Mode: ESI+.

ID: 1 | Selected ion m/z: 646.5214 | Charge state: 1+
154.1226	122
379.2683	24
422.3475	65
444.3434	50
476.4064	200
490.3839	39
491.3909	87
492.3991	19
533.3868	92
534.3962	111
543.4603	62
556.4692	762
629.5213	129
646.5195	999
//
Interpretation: Likely inorganic or metal-containing ion. This scan alone may not settle the call. (p = 0.74). tR 22.6 min.

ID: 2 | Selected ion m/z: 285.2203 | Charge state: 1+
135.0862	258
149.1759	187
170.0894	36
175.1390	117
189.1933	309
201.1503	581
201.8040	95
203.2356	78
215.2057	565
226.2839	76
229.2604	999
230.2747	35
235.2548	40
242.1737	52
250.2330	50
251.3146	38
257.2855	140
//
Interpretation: Ion formula C20H29O+; adduct and structure open. This scan alone may not settle the call. Much of the strong signal is not assigned to this ion. tR 22.6 min.

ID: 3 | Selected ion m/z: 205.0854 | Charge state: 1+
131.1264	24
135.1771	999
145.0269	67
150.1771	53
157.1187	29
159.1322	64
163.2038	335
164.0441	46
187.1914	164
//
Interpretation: Ion formula C12H13O3+; adduct and structure open. This scan alone may not settle the call. Much of the strong signal is not assigned to this ion. tR 23.0 min.

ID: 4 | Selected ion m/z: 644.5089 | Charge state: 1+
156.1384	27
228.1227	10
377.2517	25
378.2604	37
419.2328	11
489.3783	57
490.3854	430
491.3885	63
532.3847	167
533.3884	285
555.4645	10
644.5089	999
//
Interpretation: Likely inorganic or metal-containing ion. This scan alone may not settle the call. (p = 0.75). tR 23.0 min.

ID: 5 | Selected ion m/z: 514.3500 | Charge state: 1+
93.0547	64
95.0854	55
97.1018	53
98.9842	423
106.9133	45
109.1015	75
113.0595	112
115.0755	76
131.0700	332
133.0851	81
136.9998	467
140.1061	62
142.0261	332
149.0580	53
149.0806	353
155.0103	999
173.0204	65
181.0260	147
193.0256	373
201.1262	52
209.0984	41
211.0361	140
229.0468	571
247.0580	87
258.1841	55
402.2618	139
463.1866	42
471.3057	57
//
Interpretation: Ion formula probably C24H53NO8P+. (p = 0.77). tR 23.0 min.
Peak assignments: m/z 93.0547 C3H9O3+; m/z 95.0854 C7H11+; m/z 97.1018 C7H13+; m/z 98.9842 H4O4P+; m/z 109.1015 C8H13+; m/z 113.0595 C6H9O2+; m/z 115.0755 C6H11O2+; m/z 131.0700 C6H11O3+; m/z 133.0851 C6H13O3+; m/z 136.9998 C3H6O4P+; m/z 149.0806 C6H13O4+; m/z 155.0103 C3H8O5P+; m/z 173.0204 C3H10O6P+; m/z 181.0260 C5H10O5P+; m/z 193.0256 C6H10O5P+; m/z 201.1262 C14H17O+; m/z 211.0361 C6H12O6P+; m/z 229.0468 C6H14O7P+; m/z 247.0580 C6H16O8P+; m/z 258.1841 C17H24NO+; m/z 402.2618 C17H41NO7P+; m/z 471.3057 C22H48O8P+

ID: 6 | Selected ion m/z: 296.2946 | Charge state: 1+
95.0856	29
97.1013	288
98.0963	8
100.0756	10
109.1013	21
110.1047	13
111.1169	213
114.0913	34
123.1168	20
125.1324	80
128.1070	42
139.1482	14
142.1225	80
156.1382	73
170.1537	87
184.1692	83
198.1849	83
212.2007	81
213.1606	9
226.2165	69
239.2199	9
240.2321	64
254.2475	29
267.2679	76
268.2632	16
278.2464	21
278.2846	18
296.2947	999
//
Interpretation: Ion C19H38NO+, likely [M+H]+ of C19H37NO; structure open. (p = 0.96). tR 23.2 min.
Peak assignments: m/z 95.0856 C7H11+; m/z 97.1013 C7H13+; m/z 109.1013 C8H13+; m/z 111.1169 C8H15+; m/z 114.0913 C6H12NO+; m/z 123.1168 C9H15+; m/z 125.1324 C9H17+; m/z 128.1070 C7H14NO+; m/z 139.1482 C10H19+; m/z 142.1225 C8H16NO+; m/z 156.1382 C9H18NO+; m/z 170.1537 C10H20NO+; m/z 184.1692 C11H22NO+; m/z 198.1849 C12H24NO+; m/z 212.2007 C13H26NO+; m/z 226.2165 C14H28NO+; m/z 240.2321 C15H30NO+; m/z 254.2475 C16H32NO+; m/z 267.2679 C18H35O+; m/z 268.2632 C17H34NO+; m/z 278.2846 C19H36N+; m/z 296.2947 C19H38NO+ precursor

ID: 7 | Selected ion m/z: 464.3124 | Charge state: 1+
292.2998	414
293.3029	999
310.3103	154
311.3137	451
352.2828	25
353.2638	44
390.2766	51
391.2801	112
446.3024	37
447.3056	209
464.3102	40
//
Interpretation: Ion formula C23H47NO6P+; adduct and structure open. tR 23.2 min.

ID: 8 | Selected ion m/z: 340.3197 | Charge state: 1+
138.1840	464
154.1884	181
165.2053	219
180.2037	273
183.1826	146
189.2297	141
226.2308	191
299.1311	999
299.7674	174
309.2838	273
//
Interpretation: Ion formula C21H42NO2+; adduct and structure open. This scan alone may not settle the call. Much of the strong signal is not assigned to this ion. tR 23.3 min.

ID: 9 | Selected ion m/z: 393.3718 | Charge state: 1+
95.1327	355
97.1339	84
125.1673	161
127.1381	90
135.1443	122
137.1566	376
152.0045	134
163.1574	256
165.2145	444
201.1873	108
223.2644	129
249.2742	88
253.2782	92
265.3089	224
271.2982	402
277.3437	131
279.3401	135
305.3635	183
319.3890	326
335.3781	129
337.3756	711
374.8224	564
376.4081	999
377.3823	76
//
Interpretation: Ion formula probably C26H49O2+. This scan alone may not settle the call. Much of the strong signal is not assigned to this ion. tR 23.3 min.

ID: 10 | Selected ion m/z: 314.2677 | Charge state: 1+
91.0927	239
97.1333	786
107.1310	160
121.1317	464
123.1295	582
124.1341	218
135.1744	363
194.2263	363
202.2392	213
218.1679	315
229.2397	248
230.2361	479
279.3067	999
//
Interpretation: Ion formula C18H36NO3+; adduct and structure open. This scan alone may not settle the call. Much of the strong signal is not assigned to this ion. tR 23.3 min.

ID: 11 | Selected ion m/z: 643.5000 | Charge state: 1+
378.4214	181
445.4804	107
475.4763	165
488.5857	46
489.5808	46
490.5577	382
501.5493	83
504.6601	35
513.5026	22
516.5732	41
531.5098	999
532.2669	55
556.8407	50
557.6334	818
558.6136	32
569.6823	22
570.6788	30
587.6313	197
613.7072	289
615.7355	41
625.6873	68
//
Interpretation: Likely inorganic or metal-containing ion. (p = 0.65). tR 23.4 min.

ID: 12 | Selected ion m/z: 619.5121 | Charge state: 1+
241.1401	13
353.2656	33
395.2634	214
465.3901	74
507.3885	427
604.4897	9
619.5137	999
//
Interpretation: Likely inorganic or metal-containing ion. This scan alone may not settle the call. (p = 0.78). tR 23.4 min.

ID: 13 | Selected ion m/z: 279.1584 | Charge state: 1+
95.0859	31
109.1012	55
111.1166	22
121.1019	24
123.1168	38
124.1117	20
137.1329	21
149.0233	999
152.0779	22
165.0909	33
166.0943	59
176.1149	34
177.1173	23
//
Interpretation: [M+H]+ of C16H22O4; a weak lead is Dibutyl phthalate, CCCCOC(=O)c1ccccc1C(=O)OCCCC or something close to it. Likely class: Benzene and substituted derivatives. (p = 0.50). tR 23.5 min.
Peak assignments: m/z 109.1012 C8H13+; m/z 149.0233 C8H5O3+
Possible structures for C16H22O4 [M+H]+ (probability): Dibutyl phthalate, CCCCOC(=O)c1ccccc1C(=O)OCCCC: 0.50; Diisobutyl phthalate, CC(C)COC(=O)c1ccccc1C(=O)OCC(C)C: 0.07; MEHP, CCCCC(CC)COC(=O)c1ccccc1C(=O)O: 0.05; none of these: 0.38

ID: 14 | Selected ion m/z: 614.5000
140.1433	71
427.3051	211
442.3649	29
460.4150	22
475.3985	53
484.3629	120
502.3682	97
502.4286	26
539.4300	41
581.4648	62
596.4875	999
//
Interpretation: Candidate ion formulas, none certain: C35H68NO7+, score 0.75. If right, neutral C35H67NO7, [M+H]+. Assuming C35H68NO7+: peaks explained: 596.4875 C35H66NO6+, 539.4300 C32H59O6+, 484.3629 C27H50NO6+, 475.3985 C27H55O6+, 427.3051 C24H43O6+, 140.1433 C9H18N+. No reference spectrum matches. tR 23.6 min.

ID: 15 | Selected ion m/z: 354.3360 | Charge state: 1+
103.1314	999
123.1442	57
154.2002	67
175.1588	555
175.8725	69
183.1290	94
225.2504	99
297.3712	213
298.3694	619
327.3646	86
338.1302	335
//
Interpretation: Ion formula probably C22H44NO2+. Much of the strong signal is not assigned to this ion. tR 23.6 min.

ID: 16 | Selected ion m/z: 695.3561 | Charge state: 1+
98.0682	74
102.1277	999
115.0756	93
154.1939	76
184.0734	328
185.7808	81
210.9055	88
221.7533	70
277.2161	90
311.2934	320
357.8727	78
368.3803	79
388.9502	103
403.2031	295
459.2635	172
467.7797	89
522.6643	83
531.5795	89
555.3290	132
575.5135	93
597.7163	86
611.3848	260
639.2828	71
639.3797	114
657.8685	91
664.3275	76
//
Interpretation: Low-mass fragments fit 115.0756 C6H11O2+, 102.1277 C6H16N+. No formula scored well. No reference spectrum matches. tR 23.8 min.

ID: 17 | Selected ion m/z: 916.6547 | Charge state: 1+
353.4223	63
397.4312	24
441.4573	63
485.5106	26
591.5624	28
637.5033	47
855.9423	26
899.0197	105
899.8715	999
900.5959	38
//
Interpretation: Ion formula probably C46H94NO16+. This scan alone may not settle the call. Much of the strong signal is not assigned to this ion. tR 23.8 min.

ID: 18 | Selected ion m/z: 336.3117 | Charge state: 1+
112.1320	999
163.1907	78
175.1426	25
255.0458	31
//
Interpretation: Ion formula C19H38N5+; adduct and structure open. This scan alone may not settle the call. Much of the strong signal is not assigned to this ion. tR 24.0 min.

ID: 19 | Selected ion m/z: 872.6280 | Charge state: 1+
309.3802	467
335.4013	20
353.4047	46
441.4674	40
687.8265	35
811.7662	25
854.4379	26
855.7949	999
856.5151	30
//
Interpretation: Ion formula C44H90NO15+; adduct and structure open. This scan alone may not settle the call. Much of the strong signal is not assigned to this ion. tR 24.1 min.

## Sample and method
Organism: Homo sapiens
Acquired on: LTQ Orbitrap Velos
Preparation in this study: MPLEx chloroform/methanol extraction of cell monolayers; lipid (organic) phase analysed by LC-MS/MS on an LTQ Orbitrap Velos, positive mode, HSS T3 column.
Material: primary human airway epithelial cells
Method: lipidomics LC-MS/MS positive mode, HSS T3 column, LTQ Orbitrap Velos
Time: 24 h
Treatment: icMERS-CoV infection
Dataset: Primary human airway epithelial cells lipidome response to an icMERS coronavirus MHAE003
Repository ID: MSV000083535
